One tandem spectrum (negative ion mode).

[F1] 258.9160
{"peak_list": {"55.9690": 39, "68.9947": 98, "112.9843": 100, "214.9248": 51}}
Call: Likely inorganic or metal-containing ion. A better scan would help confirm this. It comes off at 111 s. Energy setting: 57.

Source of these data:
Instrument: Thermo Q Exactive HF hybrid Orbitrap
Run type: blank
Data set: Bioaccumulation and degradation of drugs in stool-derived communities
